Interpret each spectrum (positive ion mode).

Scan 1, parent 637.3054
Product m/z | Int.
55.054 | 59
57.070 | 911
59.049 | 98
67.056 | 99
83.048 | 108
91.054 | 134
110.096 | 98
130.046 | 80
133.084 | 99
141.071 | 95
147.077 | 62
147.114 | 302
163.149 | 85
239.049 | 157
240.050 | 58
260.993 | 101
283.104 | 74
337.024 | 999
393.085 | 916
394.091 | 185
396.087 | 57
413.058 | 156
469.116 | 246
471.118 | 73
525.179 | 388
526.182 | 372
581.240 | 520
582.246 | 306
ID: Likely formula C33H50O8P2 ([M+H]+, ion C33H51O8P2+). Confidence 0.75. tR 428 s.
Ranked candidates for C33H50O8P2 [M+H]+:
- CC(C)(C)c1ccc(OP2(=O)OCC3(CO2)COP(=O)(Oc2ccc(C(C)(C)C)cc2C(C)(C)C)OC3)c(C(C)(C)C)c1: 0.48
- none of these: 0.52
Fragment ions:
- 581.240 C29H43O8P2+ (C4H8 lost)
- 525.179 C25H35O8P2+
- 469.116 C21H27O8P2+
- 393.085 C15H23O8P2+
- 337.024 C11H15O8P2+
- 163.149 C12H19+
- 91.054 C7H7+
- 83.048 C5H7O+
- 59.049 C3H7O+
- 57.070 C4H9+
- 55.054 C4H7+

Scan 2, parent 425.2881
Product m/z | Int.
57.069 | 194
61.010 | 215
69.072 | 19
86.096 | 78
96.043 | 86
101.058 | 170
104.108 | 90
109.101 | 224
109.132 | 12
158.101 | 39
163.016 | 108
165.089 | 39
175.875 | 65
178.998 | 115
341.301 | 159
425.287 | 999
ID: Small ions: 109.101 C8H13+, 86.096 C5H12N+, 57.069 C4H9+. Often a marker: 86.096 (leucine or isoleucine immonium); isomers are possible. No confident formula. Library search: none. tR 407 s.

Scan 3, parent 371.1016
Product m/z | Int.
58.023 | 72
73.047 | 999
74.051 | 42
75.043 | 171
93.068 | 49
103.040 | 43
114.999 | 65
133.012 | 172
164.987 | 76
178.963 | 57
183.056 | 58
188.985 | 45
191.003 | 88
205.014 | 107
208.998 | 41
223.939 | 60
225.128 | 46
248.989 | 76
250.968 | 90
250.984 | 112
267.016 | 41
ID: Reads as siloxane background ion. Confidence 0.95. tR 449 s.

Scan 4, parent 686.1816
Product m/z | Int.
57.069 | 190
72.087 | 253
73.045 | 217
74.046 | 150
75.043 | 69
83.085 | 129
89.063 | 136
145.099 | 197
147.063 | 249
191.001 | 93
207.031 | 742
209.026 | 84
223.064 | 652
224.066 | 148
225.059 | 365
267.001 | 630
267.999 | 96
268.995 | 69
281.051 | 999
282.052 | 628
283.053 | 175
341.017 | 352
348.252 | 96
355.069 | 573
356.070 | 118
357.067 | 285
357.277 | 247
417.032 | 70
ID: Small ions: 83.085 C6H11+, 57.069 C4H9+. No confident formula. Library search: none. tR 624 s.

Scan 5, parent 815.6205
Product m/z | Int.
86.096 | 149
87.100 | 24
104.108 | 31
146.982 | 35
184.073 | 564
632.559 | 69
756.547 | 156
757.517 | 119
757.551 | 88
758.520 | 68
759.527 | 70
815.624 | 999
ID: Ion formula probably C43H89N2NaO8P+. This ion alone may not settle the call. Confidence 0.74. tR 484 s.
Fragment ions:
- 815.624 C43H89N2NaO8P+ precursor
- 756.547 C40H80NNaO8P+ (C3H9N lost)
- 146.982 C2H5NaO4P+
- 104.108 C5H14NO+
- 86.096 C5H12N+

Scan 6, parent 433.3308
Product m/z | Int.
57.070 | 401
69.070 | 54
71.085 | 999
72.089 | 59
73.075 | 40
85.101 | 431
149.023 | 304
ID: Likely formula C27H44O4 ([M+H]+, ion C27H45O4+). Confidence 0.91. tR 584 s.
Ranked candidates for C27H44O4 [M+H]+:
- CC(C)CCCCCCCOC(=O)c1ccccc1C(=O)OCCCCCCC(C)C: 0.14
- 2-O-decyl 1-O-nonyl benzene-1,2-dicarboxylate, CCCCCCCCCCOC(=O)c1ccccc1C(=O)OCCCCCCCCC: 0.09
- none of these: 0.77
Fragment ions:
- 149.023 C8H5O3+
- 85.101 C6H13+
- 71.085 C5H11+
- 69.070 C5H9+
- 57.070 C4H9+

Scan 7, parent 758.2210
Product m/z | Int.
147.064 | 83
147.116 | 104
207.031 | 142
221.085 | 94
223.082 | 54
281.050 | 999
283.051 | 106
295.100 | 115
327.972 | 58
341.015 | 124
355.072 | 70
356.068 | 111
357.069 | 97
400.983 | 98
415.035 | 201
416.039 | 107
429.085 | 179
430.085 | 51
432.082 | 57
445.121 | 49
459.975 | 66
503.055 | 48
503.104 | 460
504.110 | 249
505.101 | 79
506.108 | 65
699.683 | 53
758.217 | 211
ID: Reads as siloxane background ion. A better scan would help confirm this. Confidence 0.93. tR 626 s.

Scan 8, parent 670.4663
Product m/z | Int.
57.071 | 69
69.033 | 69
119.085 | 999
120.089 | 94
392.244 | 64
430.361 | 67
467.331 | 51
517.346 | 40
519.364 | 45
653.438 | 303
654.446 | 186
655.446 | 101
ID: Ion formula probably C40H64NO7+. Confidence 0.77. tR 599 s.
Fragment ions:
- 655.446 C39H61NO7+•
- 654.446 C40H62O7+•
- 653.438 C40H61O7+ (NH3 lost)
- 392.244 C22H34NO5+
- 119.085 C9H11+
- 69.033 C4H5O+

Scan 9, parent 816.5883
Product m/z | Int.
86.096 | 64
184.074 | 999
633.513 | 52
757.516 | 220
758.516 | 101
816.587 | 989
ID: Ion formula probably C46H84NNaO7P+. Likely class: Glycerophospholipids. Confidence 0.85. tR 540 s.
Fragment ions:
- 816.587 C46H84NNaO7P+ precursor
- 757.516 C43H75NaO7P+ (C3H9N lost)
- 86.096 C5H12N+

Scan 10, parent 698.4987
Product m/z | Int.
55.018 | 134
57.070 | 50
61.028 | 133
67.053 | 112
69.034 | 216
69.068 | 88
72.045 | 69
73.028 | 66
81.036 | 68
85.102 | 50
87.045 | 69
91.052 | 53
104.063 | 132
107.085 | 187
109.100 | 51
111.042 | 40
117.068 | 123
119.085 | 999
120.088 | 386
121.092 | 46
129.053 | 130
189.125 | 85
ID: Ion formula probably C42H68NO7+. A better scan would help confirm this. Confidence 0.77. tR 632 s.
Fragment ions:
- 119.085 C9H11+
- 109.100 C8H13+
- 107.085 C8H11+
- 104.063 C8H8+•
- 85.102 C6H13+
- 73.028 C3H5O2+
- 69.034 C4H5O+
- 61.028 C2H5O2+
- 57.070 C4H9+
- 55.018 C3H3O+

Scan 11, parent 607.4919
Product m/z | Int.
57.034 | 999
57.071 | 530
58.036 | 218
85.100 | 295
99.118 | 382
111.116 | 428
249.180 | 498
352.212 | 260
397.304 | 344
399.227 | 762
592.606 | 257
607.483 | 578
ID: Small ions: 99.118 C7H15+, 57.071 C4H9+, 57.034 C3H5O+. No confident formula. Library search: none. tR 623 s.

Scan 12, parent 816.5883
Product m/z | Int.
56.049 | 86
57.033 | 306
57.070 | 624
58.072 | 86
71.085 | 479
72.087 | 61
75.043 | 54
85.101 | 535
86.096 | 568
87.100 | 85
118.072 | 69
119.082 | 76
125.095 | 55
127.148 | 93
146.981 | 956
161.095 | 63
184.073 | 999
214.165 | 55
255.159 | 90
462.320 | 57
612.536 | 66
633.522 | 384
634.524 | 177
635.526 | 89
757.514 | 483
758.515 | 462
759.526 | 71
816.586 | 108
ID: Mass differences fit C3H9N to 757.514. Small ions: 127.148 C9H19+, 86.096 C5H12N+, 85.101 C6H13+, 71.085 C5H11+, 57.070 C4H9+, 57.033 C3H5O+, 56.049 C3H6N+. No confident formula. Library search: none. tR 589 s.

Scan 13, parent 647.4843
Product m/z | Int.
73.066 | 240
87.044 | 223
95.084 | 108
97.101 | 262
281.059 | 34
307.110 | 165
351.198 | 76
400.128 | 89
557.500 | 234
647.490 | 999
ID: Small ions: 97.101 C7H13+, 87.044 C4H7O2+. No confident formula. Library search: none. tR 622 s.

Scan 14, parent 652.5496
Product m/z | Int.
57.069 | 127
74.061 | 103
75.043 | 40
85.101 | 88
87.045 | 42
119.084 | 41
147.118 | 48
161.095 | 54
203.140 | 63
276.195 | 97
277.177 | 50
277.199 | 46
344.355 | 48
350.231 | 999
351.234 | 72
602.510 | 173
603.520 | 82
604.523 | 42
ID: Ion formula probably C39H74NO6+. A better scan would help confirm this. Confidence 0.85. tR 619 s.
Fragment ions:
- 350.231 C20H32NO4+
- 276.195 C17H26NO2+
- 87.045 C4H7O2+
- 85.101 C6H13+
- 57.069 C4H9+

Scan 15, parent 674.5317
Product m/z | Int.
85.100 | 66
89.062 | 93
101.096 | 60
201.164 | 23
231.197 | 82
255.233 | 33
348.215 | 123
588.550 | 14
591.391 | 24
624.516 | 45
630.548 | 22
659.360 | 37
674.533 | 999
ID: Ion formula probably C39H73NNaO6+. This ion alone may not settle the call. Confidence 0.87. tR 611 s.
Fragment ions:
- 674.533 C39H73NNaO6+ precursor
- 624.516 C35H71NNaO6+ (C4H2 lost)
- 588.550 C39H72O3+•
- 231.197 C16H25N+•
- 201.164 C15H21+
- 101.096 C6H13O+
- 85.100 C6H13+

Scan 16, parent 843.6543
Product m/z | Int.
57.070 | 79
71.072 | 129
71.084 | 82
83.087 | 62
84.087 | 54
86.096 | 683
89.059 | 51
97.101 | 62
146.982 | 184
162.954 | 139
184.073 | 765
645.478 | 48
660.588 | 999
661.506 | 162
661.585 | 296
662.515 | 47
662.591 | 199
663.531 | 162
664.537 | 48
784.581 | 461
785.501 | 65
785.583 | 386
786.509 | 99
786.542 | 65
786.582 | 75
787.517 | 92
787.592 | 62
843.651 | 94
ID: Likely formula C45H93N2O8P ([M+Na]+, ion C45H93N2NaO8P+). Confidence 0.82. tR 469 s.
Fragment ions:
- 843.651 C45H93N2NaO8P+ precursor
- 787.592 C41H85N2NaO8P+ (C4H8 lost)
- 784.581 C42H84NNaO8P+ (C3H9N lost)
- 662.515 C36H73NO7P+
- 661.585 C39H78N2NaO4+
- 660.588 C40H79NNaO4+
- 162.954 C2N2O5P+
- 146.982 C2H5NaO4P+
- 97.101 C7H13+
- 86.096 C5H12N+
- 57.070 C4H9+

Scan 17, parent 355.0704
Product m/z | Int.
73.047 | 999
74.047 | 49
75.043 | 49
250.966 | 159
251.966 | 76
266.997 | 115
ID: Reads as siloxane background ion. Confidence 0.95. tR 448 s.

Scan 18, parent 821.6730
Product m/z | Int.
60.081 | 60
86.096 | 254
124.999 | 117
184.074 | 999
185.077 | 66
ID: Ion formula probably C45H94N2O8P+. Confidence 0.79. tR 480 s.
Fragment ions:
- 184.074 C5H15NO4P+
- 124.999 C2H6O4P+
- 86.096 C5H12N+
- 60.081 C3H10N+

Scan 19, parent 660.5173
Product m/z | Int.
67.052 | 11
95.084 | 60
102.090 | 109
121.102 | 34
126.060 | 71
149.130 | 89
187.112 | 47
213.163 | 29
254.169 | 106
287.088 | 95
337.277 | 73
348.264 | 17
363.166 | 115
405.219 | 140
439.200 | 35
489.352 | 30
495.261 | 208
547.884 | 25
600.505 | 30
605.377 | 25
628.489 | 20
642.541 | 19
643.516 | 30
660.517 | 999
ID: Ion formula probably C38H71NNaO6+. This ion alone may not settle the call. tR 596 s.

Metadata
Species: Tunicata
Mass spectrometer: 6545 Q-TOF LC/MS
Preparation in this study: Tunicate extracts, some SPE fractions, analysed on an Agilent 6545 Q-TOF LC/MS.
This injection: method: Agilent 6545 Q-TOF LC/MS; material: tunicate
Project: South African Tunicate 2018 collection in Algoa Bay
